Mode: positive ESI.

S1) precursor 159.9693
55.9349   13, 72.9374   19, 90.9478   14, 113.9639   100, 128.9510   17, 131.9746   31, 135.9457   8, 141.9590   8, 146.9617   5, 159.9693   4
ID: Likely inorganic or metal-containing ion. Estimated probability 0.80. Observed at 1.8 min.

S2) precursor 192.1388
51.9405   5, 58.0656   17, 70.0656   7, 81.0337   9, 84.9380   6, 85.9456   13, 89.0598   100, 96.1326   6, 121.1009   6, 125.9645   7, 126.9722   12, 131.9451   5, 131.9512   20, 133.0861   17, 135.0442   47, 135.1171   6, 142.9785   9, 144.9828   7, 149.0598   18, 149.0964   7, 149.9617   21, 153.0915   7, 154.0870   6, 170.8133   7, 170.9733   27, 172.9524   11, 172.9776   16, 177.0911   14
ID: Small ions: 149.0964 C10H13O+, 135.1171 C10H15+, 121.1009 C9H13+, 81.0337 C5H5O+, 70.0656 C4H8N+, 58.0656 C3H8N+. No confident formula. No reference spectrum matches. Observed at 1.8 min.

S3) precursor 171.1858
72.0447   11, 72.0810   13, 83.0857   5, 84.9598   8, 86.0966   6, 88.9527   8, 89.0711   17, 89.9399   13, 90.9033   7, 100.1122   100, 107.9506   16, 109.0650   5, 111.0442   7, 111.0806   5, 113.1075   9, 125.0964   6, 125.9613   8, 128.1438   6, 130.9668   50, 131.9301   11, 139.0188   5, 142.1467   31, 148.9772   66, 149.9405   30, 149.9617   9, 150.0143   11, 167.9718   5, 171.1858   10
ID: Peaks explained: 113.1075 C6H13N2+, 100.1122 C6H14N+, 86.0966 C5H12N+, 72.0810 C4H10N+. Likely formula C10H22N2 ([M+H]+, ion C10H23N2+). Some main peaks are unassigned, so the spectrum may be mixed. Observed at 1.8 min.

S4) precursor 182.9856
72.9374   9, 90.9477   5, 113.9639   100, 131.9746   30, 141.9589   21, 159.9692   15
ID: Likely inorganic or metal-containing ion. Estimated probability 0.80. Observed at 1.9 min.

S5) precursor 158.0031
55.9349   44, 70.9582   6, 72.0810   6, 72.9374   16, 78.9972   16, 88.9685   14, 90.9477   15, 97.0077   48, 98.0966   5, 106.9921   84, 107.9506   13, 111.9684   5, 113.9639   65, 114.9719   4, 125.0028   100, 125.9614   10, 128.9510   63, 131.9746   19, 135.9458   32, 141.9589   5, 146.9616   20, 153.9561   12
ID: Reads as iron adduct ion (FeC5H10O2+). This scan alone may not settle the call. Estimated probability 0.95. Observed at 2.0 min.

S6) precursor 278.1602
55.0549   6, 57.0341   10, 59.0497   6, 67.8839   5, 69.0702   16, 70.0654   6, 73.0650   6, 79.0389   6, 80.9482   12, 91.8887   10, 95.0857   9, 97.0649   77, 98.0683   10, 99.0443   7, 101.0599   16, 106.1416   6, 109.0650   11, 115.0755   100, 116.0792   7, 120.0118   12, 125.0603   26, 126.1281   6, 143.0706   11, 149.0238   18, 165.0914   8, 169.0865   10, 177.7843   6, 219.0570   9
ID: Fragment formulas: 149.0238 C8H5O3+, 125.0603 C7H9O2+, 115.0755 C6H11O2+, 101.0599 C5H9O2+, 97.0649 C6H9O+, 69.0702 C5H9+. Likely formula C12H20O6 ([M+NH4]+, ion C12H24NO6+). Estimated probability 0.89. Observed at 2.3 min.

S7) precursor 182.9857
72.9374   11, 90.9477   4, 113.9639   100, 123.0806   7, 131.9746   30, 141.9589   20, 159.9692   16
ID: Likely inorganic or metal-containing ion. Estimated probability 0.80. Observed at 2.2 min.

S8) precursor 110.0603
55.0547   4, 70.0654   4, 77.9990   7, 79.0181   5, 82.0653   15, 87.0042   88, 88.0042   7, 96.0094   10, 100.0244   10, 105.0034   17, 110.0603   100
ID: Losses from the precursor: CO to 82.0653. Ion formula C6H8NO+; adduct and structure open. This scan alone may not settle the call. Some main peaks are unassigned, so the spectrum may be mixed. Observed at 2.3 min.

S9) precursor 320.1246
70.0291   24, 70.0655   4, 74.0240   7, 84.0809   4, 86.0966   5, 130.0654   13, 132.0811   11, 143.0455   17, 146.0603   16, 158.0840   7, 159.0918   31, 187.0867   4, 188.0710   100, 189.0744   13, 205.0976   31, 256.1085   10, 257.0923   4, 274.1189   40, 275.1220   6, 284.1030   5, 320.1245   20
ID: Losses from the precursor: CH2O2 to 274.1189, CH2O2 + H2O to 256.1085. Main product ions: 274.1189 C14H16N3O3+, 205.0976 C11H13N2O2+, 188.0710 C11H10NO2+, 159.0918 C10H11N2+, 143.0455 C5H7N2O3+, 70.0291 C3H4NO+. [M+H]+ of C15H17N3O5; a weak lead is NC(CC(=O)NC(Cc1c[nH]c2ccccc12)C(=O)O)C(=O)O or something close to it. Class: Carboxylic acids and derivatives. Estimated probability 0.52. Observed at 2.1 min.
Structure candidates for C15H17N3O5 [M+H]+, most likely first: NC(CC(=O)NC(Cc1c[nH]c2ccccc12)C(=O)O)C(=O)O (0.40); aspartyltryptophan, NC(CC(=O)O)C(=O)NC(Cc1c[nH]c2ccccc12)C(=O)O (0.21); other (0.39)

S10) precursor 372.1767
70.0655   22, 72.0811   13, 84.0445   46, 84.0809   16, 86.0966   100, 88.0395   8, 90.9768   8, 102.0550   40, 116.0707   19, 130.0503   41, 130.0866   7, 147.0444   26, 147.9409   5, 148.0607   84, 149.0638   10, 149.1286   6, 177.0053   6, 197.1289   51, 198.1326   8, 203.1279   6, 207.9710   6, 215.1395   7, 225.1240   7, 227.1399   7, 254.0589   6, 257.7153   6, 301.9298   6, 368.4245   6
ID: Assigned ions: 197.1289 C10H17N2O2+, 148.0607 C5H10NO4+, 86.0966 C5H12N+. Likely formula C16H25N3O7 ([M+H]+, ion C16H26N3O7+). Class: Polypeptides. Estimated probability 0.89. Observed at 2.1 min.
Structure candidates, most likely first: CC(C)CC(NC(=O)C1CCC(=O)N1)C(=O)NC(CCC(=O)O)C(=O)O as [M+H]+ (in silico) (0.15); Glu-Leu-Glu, CC(C)CC(NC(=O)C(N)CCC(=O)O)C(=O)NC(CCC(=O)O)C(=O)O as [M+H-H2O]+ (0.10); other (0.75)

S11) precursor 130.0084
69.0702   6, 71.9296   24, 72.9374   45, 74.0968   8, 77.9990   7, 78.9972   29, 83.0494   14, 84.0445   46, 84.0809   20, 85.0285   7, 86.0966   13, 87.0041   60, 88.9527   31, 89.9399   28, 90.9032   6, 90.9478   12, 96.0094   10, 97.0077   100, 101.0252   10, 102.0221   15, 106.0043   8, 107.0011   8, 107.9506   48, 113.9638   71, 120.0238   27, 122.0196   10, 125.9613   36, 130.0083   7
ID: Small ions: 85.0285 C4H5O2+. No confident formula. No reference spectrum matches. Observed at 1.9 min.

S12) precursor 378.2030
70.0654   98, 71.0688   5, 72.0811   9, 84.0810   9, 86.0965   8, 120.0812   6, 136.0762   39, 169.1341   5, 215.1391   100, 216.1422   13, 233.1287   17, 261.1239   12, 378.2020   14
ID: [M+H]+ of C19H27N3O5; a weak lead is Tyr-Pro-Val, CC(C)C(NC(=O)C1CCCN1C(=O)C(N)Cc1ccc(O)cc1)C(=O)O or something close to it. Class: Carboxylic acids and derivatives. Estimated probability 0.69. Observed at 2.2 min.
Structure candidates for C19H27N3O5 [M+H]+, most likely first: Tyr-Pro-Val, CC(C)C(NC(=O)C1CCCN1C(=O)C(N)Cc1ccc(O)cc1)C(=O)O (0.69); other (0.31)

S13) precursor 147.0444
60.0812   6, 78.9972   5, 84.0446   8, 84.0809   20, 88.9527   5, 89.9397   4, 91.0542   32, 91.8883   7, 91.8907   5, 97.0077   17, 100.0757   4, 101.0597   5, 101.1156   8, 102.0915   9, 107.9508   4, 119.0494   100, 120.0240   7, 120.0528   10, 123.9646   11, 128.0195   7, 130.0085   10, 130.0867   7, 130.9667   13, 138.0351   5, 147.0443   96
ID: Losses from the precursor: CO to 119.0494. Small ions: 91.0542 C7H7+, 84.0809 C5H10N+, 84.0446 C4H6NO+. Possible markers: 91.0542 (benzyl or tropylium), 84.0809 (lysine or pipecolate immonium). No confident formula. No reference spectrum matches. Observed at 2.2 min.

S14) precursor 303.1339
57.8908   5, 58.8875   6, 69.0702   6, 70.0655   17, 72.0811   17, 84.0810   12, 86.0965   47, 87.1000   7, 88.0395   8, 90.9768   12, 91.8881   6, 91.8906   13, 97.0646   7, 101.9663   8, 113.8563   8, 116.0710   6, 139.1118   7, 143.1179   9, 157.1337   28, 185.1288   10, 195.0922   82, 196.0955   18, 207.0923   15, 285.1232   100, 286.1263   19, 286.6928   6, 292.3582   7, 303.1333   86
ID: Losses from the precursor: H2O to 285.1232. Peaks explained: 285.1232 C16H17N2O3+, 195.0922 C13H11N2+, 86.0965 C5H12N+. Tentatively Aspergillspin B, OCC(O)C(O)CC(O)c1nccc2c1[nH]c1ccccc12 (C16H18N2O4, [M+H]+). Estimated probability 0.61. Observed at 2.2 min.
Structure candidates for C16H18N2O4 [M+H]+, most likely first: Aspergillspin B, OCC(O)C(O)CC(O)c1nccc2c1[nH]c1ccccc12 (0.61); other (0.39)

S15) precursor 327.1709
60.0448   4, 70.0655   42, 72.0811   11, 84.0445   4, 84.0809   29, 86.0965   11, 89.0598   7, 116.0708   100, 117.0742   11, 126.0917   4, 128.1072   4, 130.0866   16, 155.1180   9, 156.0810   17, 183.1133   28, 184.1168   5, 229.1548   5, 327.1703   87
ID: Ranked ion formulas (unconfirmed): C19H23N2O3+ (score 0.54, explains 86%). If right, neutral C19H22N2O3, [M+H]+. Under C19H23N2O3+: fragment formulas: 116.0708 C5H10NO2+, 70.0655 C4H8N+. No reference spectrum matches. Observed at 2.3 min.

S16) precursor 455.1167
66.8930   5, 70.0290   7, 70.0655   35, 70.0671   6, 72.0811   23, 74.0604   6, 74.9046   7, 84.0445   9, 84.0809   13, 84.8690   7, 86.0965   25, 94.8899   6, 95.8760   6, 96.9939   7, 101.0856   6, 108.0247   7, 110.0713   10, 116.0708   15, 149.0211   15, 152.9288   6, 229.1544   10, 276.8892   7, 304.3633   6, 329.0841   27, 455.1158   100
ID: Small ions: 116.0708 C5H10NO2+, 110.0713 C5H8N3+, 86.0965 C5H12N+, 84.0809 C5H10N+, 84.0445 C4H6NO+, 72.0811 C4H10N+, 70.0655 C4H8N+, 70.0290 C3H4NO+. Possible markers: 110.0713 (histidine immonium), 86.0965 (leucine or isoleucine immonium), 84.0809 (lysine or pipecolate immonium). No confident formula. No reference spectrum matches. Observed at 2.3 min.

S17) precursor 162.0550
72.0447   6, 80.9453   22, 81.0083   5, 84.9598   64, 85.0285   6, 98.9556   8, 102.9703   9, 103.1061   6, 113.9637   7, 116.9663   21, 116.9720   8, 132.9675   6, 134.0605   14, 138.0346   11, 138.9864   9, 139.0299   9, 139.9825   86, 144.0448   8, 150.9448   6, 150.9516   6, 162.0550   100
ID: Reads as magnesium adduct ion (MgC3H12N3OS+). Estimated probability 0.56. Observed at 1.9 min.

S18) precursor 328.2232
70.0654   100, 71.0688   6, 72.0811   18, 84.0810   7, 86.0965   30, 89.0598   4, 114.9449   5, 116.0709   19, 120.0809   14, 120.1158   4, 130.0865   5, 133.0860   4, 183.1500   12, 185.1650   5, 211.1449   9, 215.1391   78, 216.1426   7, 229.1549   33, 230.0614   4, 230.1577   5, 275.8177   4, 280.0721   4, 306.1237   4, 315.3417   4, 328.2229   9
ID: Peaks explained: 229.1549 C11H21N2O3+, 215.1391 C10H19N2O3+, 116.0709 C5H10NO2+, 86.0965 C5H12N+, 72.0811 C4H10N+, 70.0654 C4H8N+. [M+H]+ of C16H29N3O4; a weak lead is CCC(C)C(NC(=O)C1CCCN1C(=O)C(N)C(C)C)C(=O)O or something close to it. Estimated probability 0.52. Observed at 2.2 min.
Structure candidates for C16H29N3O4 [M+H]+, most likely first: Ile-Pro-Val, CCC(C)C(N)C(=O)N1CCCC1C(=O)NC(C(=O)O)C(C)C (0.28); Leu-Pro-Val, CC(C)CC(N)C(=O)N1CCCC1C(=O)NC(C(=O)O)C(C)C (0.10); CCC(C)C(NC(=O)C1CCCN1C(=O)C(N)C(C)C)C(=O)O (0.03); other (0.59)

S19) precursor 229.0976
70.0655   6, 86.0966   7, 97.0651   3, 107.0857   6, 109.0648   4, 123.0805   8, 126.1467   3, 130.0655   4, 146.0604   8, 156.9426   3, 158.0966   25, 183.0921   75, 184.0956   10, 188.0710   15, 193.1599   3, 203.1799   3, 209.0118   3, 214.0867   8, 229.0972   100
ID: Losses from the precursor: CH2O2 to 183.0921. Assigned ions: 188.0710 C11H10NO2+, 183.0921 C12H11N2+, 158.0966 C11H12N+. Tentatively CC1=NC(C(=O)O)Cc2c1[nH]c1ccccc21 (C13H12N2O2, [M+H]+). Estimated probability 0.53. Observed at 2.3 min.
Structure candidates for C13H12N2O2 [M+H]+, most likely first: CC1=NC(C(=O)O)Cc2c1[nH]c1ccccc21 (0.53); other (0.47)

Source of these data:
Organism: Mus musculus
Acquired on: Q Exactive
Preparation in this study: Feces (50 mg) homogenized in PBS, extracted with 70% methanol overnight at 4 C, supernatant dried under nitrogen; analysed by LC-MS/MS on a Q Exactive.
Sample metadata: treatment: mono-colonized with Lactobacillus reuteri; material: feces
Dataset: Mono-Colonized GF Reporter Mice
